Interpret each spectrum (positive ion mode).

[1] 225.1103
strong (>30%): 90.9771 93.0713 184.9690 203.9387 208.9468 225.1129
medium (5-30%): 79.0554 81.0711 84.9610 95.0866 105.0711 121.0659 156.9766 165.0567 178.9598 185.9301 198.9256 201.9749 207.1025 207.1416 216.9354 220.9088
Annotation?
By mass alone: 95.0866 C7H11+. tR 76 s.

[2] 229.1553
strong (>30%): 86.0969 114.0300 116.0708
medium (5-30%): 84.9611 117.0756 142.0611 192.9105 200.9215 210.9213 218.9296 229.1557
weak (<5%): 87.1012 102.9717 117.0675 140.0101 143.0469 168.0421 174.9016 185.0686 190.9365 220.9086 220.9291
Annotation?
C11H21N2O3+; most likely C11H20N2O3 as [M+H]+. No structure assigned. Confidence 0.89. tR 45 s.
Chance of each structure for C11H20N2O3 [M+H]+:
- 14% H-Ile-Pro-OH, CCC(C)C(N)C(=O)N1CCCC1C(=O)O
- 10% Leucylproline, CC(C)CC(N)C(=O)N1CCCC1C(=O)O
- 76% something else
Annotated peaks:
- 86.0969: C5H12N+ (loss of C6H9NO3)
- 116.0708: C5H10NO2+ (loss of C6H11NO)
- 229.1557: precursor

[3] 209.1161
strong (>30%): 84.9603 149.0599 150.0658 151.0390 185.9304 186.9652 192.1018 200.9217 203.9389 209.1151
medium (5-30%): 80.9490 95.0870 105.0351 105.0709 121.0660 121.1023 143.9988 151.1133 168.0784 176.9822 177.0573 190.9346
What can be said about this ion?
C10H18NaO3+; most likely C10H18O3 as [M+Na]+. No structure assigned. Some main peaks are unassigned, so the spectrum may be mixed. tR 135 s.

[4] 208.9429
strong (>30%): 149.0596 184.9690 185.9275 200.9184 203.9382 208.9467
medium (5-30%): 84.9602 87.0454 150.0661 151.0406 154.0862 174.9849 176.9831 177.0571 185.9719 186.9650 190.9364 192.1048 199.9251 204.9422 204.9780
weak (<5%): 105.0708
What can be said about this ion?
Likely inorganic or metal-containing ion. Confidence 0.80. tR 34 s.

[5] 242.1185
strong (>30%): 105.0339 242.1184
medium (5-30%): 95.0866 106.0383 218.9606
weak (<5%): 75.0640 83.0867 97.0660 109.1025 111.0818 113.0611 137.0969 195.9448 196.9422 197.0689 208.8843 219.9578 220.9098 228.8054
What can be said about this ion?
Ranked ion formulas (unconfirmed): C15H16NO2+ (42% of fragment height). Top candidate: [M+H]+ of C15H15NO2. Assuming C15H16NO2+: fragment formulas: 105.0339 C7H5O+, 95.0866 C7H11+. tR 137 s.

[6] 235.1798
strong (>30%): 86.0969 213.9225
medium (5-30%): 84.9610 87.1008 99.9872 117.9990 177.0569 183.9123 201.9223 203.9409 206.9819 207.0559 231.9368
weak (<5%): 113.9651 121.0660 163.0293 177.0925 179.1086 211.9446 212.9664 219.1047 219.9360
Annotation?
C14H23N2O+; most likely C14H22N2O as [M+H]+. No structure assigned. tR 112 s.

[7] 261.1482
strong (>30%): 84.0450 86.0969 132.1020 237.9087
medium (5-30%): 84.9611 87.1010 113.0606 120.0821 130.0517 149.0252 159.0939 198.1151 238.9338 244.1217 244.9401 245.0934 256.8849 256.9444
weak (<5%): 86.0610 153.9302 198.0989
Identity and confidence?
Neutral losses: NH3 to 244.1217. By mass alone: 113.0606 C6H9O2+, 86.0969 C5H12N+, 84.0450 C4H6NO+. Possible markers: 86.0969 (leucine or isoleucine immonium), 84.0450 (glutamate or glutamine fragment). tR 74 s.

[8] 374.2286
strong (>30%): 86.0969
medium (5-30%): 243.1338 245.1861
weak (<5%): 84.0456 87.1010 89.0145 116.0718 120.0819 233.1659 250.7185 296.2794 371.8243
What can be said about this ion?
[M+H]+ of C17H31N3O6; a weak lead is CC(C)CC(NC(=O)C(CC(C)C)NC(=O)CCC(N)C(=O)O)C(=O)O or something close to it. Likely class: Carboxylic acids and derivatives. Confidence 0.51. tR 140 s.
Chance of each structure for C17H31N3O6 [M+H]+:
- 41% CC(C)CC(NC(=O)C(CC(C)C)NC(=O)CCC(N)C(=O)O)C(=O)O
- 4% CCCCC(NC(=O)C(CC(C)C)NC(=O)CCC(N)C(=O)O)C(=O)O
- 55% something else
Annotated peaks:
- 86.0969: C5H12N+
- 243.1338: C11H19N2O4+ (loss of C6H13NO2)
- 245.1861: C12H25N2O3+ (loss of C5H7NO3)

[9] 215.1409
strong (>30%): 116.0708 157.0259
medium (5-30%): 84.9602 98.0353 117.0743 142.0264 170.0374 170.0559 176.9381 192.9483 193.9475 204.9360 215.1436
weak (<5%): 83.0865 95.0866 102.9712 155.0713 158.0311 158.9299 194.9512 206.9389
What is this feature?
By mass alone: 116.0708 C5H10NO2+. tR 33 s.

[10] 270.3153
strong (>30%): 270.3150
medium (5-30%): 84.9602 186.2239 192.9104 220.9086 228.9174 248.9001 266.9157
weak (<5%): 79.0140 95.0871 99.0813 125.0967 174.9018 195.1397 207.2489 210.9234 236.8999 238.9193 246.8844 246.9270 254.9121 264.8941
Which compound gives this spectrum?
No confident match or formula. tR 87 s.

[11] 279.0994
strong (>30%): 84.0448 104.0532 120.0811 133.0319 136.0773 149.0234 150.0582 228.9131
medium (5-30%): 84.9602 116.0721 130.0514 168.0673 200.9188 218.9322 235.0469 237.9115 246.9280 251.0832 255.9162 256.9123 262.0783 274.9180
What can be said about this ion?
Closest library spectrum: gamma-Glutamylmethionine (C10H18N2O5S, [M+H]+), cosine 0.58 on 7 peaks; too weak to name it. Neutral losses: C5H7NO3 to 150.0582. By mass alone: 120.0811 C8H10N+, 84.0448 C4H6NO+. Possible markers: 120.0811 (phenylalanine immonium), 84.0448 (glutamate or glutamine fragment). tR 31 s.

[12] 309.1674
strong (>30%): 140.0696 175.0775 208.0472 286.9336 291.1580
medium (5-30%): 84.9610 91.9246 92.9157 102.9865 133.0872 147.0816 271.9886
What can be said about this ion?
Neutral losses: H2O to 291.1580. By mass alone: 133.0872 C6H13O3+. Possible markers: 133.0872 (polyethylene glycol unit). tR 130 s.

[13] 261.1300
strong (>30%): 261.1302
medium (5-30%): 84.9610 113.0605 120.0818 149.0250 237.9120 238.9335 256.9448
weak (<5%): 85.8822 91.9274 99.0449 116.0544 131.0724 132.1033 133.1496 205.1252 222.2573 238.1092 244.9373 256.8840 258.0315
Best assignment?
No confident match or formula. tR 86 s.

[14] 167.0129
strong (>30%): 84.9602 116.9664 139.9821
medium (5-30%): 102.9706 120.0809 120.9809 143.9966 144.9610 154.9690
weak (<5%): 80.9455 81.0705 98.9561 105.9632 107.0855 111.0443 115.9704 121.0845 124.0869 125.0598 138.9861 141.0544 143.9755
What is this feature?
Likely inorganic or metal-containing ion. Confidence 0.80. tR 37 s.

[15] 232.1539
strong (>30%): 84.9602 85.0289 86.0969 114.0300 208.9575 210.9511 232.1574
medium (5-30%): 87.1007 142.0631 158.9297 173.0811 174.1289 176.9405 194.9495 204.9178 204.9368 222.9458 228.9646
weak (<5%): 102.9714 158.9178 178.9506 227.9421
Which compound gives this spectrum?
The ion is C11H22NO4+. A better scan would help confirm this. tR 44 s.

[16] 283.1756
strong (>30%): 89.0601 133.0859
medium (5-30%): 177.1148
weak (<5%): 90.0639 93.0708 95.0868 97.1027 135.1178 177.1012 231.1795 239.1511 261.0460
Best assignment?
Likely Hexaethylene glycol, OCCOCCOCCOCCOCCOCCO (C12H26O7, [M+H]+). Likely class: Organooxygen compounds. Confidence 0.82. tR 91 s.
Chance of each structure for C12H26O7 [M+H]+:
- 82% Hexaethylene glycol, OCCOCCOCCOCCOCCOCCO
- 18% something else
Annotated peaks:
- 89.0601: C4H9O2+ from *CCOCCO
- 133.0859: C6H13O3+ from *CCOCCOCCO

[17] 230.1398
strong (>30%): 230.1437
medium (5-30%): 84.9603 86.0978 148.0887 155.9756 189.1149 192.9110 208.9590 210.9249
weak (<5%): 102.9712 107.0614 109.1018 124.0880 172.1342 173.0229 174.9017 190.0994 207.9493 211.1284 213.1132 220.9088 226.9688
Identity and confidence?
Neutral losses: NH3 to 213.1132. By mass alone: 172.1342 C9H18NO2+, 109.1018 C8H13+. tR 116 s.

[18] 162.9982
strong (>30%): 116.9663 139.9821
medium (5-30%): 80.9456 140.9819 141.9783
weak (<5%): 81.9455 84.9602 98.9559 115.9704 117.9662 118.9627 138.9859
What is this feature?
Likely inorganic or metal-containing ion. Confidence 0.80. tR 37 s.

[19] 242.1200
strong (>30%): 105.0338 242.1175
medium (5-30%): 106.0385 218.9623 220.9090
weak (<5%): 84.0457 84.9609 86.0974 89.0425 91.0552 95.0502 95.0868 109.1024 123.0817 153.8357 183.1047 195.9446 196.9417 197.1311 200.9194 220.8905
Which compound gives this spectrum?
Ranked ion formulas (unconfirmed): C12H20NO2S+ (48% of fragment height). tR 106 s.

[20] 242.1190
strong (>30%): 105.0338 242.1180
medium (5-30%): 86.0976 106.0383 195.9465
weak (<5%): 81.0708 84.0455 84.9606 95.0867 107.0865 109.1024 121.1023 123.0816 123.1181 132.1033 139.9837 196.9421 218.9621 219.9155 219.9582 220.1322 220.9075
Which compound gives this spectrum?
Tentative composition C15H16NO2+. A better scan would help confirm this. Confidence 0.71. tR 40 s.
Annotated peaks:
- 95.0867: C7H11+ (loss of C8H5NO2)
- 105.0338: C7H5O+ (loss of C8H11NO)
- 242.1180: precursor

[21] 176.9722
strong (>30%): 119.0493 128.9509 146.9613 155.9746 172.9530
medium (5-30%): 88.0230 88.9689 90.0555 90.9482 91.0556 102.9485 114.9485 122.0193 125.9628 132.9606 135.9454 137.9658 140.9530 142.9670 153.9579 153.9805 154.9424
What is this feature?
Likely inorganic or metal-containing ion. Confidence 0.80. tR 10 s.

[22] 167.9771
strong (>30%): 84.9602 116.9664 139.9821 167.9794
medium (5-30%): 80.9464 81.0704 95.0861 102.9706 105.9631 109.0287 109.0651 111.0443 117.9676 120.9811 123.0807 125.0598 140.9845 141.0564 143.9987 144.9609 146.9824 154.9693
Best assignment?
Likely inorganic or metal-containing ion. Confidence 0.80. tR 39 s.

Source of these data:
Study organism: Homo sapiens
Acquired on: Q Exactive
Preparation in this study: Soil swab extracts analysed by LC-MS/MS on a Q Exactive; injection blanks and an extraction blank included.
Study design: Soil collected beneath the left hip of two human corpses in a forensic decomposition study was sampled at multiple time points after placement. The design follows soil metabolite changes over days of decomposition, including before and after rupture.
Run details: health: post rupture; treatment: corpse decomposition; material: soil beneath corpse left hip; time: 10 days since placement; setting: pine forest
Study: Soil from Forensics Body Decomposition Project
